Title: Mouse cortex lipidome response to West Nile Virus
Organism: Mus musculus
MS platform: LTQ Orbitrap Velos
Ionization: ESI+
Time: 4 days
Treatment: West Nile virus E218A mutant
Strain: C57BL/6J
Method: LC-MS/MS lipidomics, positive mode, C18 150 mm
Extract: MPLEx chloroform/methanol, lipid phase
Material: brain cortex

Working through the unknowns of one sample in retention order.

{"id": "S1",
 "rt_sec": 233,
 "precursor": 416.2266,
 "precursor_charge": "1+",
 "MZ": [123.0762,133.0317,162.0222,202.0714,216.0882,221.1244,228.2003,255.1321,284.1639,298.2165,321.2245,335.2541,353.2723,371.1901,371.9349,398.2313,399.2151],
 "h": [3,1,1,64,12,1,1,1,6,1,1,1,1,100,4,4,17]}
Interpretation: The ion is C20H34NO8+. A better scan would help confirm this. Some main peaks are unassigned, so the spectrum may be mixed.

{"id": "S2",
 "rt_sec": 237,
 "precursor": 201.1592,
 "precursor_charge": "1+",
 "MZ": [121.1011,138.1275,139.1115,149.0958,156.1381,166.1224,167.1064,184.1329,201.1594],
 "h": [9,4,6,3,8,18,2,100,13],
 "ion": ["C9H13+ (CH8N2O2 lost)","","C9H15O+ (CH6N2O lost)","","C9H18NO+ (CH3NO lost)","C10H16NO+ (H2O + NH3 lost)","","C10H18NO2+ (NH3 lost)","precursor"]}
Interpretation: [M+H]+ of C10H20N2O2; a weak lead is decanediamide, NC(=O)CCCCCCCCC(N)=O or something close to it. Likely class: Fatty Acyls. (p = 0.50).
Ranked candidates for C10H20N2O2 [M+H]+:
  decanediamide, NC(=O)CCCCCCCCC(N)=O: 37%
  2-methylnonanediamide, CC(CCCCCCC(N)=O)C(N)=O: 3%
  none of these: 60%

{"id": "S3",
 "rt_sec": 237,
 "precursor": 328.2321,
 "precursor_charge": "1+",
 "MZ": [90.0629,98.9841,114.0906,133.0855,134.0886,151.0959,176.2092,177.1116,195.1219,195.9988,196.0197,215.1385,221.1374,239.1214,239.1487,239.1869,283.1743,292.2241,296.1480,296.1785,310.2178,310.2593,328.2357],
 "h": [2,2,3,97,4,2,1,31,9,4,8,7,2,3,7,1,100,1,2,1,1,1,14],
 "ion": ["","","","C6H13O3+","","","","C8H17O4+","C8H19O5+","","","","","","C10H23O6+ (C4H11NO lost)","","C12H27O7+ (C2H7N lost)","","","","","","precursor"]}
Interpretation: C14H34NO7+; most likely C14H30O7 as [M+NH4]+. No structure assigned. Likely class: Organooxygen compounds. (p = 0.81).
Ranked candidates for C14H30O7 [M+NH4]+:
  CCOCCOCCOCCOCCOCCOCCO: 32%
  none of these: 68%

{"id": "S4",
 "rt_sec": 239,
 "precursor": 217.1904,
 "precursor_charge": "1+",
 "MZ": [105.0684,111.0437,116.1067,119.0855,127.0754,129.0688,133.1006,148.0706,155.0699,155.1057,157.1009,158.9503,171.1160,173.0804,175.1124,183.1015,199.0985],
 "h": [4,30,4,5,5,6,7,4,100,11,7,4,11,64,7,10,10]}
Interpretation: No annotation.

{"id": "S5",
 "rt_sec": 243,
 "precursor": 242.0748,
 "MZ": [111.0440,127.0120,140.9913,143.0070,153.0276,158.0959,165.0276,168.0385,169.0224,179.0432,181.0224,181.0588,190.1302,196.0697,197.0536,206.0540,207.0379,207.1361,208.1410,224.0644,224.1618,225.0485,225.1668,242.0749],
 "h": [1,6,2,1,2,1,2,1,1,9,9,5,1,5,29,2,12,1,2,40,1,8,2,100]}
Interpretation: Formula candidates: C7H13N3NaO5+ 0.08. Neutral losses: NH3 to 225.0485, H2O to 224.0644, H2O + NH3 to 207.0379, CH3NO to 197.0536.

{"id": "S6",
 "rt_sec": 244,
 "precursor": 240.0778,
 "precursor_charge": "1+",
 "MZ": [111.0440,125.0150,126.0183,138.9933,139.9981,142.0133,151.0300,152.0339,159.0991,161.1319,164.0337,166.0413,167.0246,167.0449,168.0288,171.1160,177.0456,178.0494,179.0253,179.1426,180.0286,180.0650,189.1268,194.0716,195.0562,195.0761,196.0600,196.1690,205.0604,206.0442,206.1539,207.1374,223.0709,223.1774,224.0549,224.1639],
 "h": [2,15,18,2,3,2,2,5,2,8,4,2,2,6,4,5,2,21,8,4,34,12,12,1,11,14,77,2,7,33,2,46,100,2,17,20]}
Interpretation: The ion is C12H15ClNO2+. A better scan would help confirm this. Some main peaks are unassigned, so the spectrum may be mixed.

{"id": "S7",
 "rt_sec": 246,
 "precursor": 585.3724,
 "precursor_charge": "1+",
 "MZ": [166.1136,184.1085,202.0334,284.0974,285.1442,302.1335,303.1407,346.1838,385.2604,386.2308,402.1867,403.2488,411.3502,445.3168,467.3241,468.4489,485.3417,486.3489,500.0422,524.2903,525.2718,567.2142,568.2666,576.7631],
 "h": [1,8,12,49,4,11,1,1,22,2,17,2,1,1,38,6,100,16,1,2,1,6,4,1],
 "ion": ["","","C7H8NO6+","C9H18NO9+","","","","","","","C19H30O9+•","","","","C29H43N2O3+","","C22H49N2O9+","","","","","","",""]}
Interpretation: Tentative composition C30H53N2O9+. A better scan would help confirm this. (p = 0.73)

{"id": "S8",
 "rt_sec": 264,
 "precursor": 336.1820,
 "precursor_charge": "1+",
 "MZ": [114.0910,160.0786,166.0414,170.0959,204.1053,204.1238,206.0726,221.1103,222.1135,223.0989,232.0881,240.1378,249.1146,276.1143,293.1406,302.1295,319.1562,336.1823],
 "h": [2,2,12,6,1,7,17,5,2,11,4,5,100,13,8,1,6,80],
 "ion": ["","","C9H9ClN+","C12H12N+","","","C12H13ClN+","","","C12H16ClN2+","","","C14H18ClN2+ (C4H9NO lost)","C16H19ClNO+ (C2H8N2 lost)","C16H22ClN2O+ (C2H5N lost)","","C18H24ClN2O+ (NH3 lost)","precursor"]}
Interpretation: C18H27ClN3O+; most likely C18H26ClN3O as [M+H]+. No structure assigned. (p = 0.86)

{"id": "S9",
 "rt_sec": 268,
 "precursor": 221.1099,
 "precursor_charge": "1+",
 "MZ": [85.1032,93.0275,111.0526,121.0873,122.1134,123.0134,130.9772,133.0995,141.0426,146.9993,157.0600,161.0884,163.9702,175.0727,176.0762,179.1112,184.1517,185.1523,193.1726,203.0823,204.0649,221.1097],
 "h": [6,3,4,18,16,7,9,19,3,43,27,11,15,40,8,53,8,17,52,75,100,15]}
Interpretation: Neutral losses: C2H4O2 to 161.0884.

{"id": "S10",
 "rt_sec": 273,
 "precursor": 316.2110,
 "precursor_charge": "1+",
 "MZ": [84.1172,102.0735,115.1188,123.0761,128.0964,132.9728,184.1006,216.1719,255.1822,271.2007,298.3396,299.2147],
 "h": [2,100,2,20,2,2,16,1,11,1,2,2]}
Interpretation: Tentative composition C16H30NO5+. A better scan would help confirm this. Some main peaks are unassigned, so the spectrum may be mixed.

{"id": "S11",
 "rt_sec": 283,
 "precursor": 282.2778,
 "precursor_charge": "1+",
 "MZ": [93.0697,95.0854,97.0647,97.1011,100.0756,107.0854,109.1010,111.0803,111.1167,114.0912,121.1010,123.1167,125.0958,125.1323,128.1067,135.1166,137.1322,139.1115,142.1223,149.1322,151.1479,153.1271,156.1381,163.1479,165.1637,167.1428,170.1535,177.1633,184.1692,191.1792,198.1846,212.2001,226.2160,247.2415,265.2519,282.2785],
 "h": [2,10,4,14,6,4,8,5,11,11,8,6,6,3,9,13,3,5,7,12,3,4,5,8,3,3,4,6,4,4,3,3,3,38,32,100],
 "ion": ["C7H9+","C7H11+","C6H9O+","C7H13+","C5H10NO+","C8H11+","C8H13+","C7H11O+","C8H15+","C6H12NO+","C9H13+","C9H15+","C8H13O+","C9H17+","C7H14NO+","C10H15+","C10H17+","C9H15O+","C8H16NO+","C11H17+","C11H19+","C10H17O+","C9H18NO+","","C12H21+","C11H19O+","C10H20NO+","","C11H22NO+ (C7H14 lost)","","C12H24NO+ (C6H12 lost)","C13H26NO+ (C5H10 lost)","C14H28NO+ (C4H8 lost)","C18H31+ (H2O + NH3 lost)","C18H33O+ (NH3 lost)","precursor"]}
Interpretation: Tentatively the lipid FA 18:1 amide (C18H35NO, [M+H]+). (p = 0.50)

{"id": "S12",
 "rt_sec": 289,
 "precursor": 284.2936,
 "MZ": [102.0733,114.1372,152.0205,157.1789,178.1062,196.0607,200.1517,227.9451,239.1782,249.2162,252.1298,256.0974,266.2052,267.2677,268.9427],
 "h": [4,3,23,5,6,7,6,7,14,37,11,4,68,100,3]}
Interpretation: The ion is C18H38NO+.

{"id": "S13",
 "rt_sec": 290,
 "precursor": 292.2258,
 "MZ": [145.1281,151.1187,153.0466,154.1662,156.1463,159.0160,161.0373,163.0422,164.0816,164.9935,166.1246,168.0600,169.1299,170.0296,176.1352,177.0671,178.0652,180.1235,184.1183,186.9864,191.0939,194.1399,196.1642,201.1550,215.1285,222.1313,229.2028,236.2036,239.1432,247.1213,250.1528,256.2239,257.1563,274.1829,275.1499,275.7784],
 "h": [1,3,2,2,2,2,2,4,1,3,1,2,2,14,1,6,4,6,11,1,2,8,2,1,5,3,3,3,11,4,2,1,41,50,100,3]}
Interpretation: Tentative composition C18H30NO2+. Some main peaks are unassigned, so the spectrum may be mixed.

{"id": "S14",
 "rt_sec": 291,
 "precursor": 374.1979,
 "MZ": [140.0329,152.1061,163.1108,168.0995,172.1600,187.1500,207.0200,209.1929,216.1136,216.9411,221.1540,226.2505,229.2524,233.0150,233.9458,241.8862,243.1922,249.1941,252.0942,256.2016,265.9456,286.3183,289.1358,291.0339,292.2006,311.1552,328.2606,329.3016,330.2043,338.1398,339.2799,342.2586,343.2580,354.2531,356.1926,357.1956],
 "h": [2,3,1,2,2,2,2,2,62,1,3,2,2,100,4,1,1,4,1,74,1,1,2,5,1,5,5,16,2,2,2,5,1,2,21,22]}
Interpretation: Tentative composition C21H29ClN3O+. A better scan would help confirm this. Some main peaks are unassigned, so the spectrum may be mixed.

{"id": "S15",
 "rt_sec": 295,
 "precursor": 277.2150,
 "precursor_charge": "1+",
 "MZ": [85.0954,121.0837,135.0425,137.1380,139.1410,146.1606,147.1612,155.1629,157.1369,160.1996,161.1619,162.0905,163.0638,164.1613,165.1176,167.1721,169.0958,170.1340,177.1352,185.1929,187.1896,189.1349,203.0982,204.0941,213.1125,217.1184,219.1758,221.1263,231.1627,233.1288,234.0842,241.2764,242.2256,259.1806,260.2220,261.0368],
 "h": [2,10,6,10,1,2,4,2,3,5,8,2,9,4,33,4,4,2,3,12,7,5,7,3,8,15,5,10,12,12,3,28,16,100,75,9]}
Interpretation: The ion is C18H29O2+. A better scan would help confirm this. Some main peaks are unassigned, so the spectrum may be mixed.

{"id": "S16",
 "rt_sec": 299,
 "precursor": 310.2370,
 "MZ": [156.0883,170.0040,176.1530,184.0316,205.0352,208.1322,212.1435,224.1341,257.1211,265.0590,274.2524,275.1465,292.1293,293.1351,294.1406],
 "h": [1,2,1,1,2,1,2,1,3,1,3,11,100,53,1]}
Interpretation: The ion is C18H32NO3+. A better scan would help confirm this. Some main peaks are unassigned, so the spectrum may be mixed.
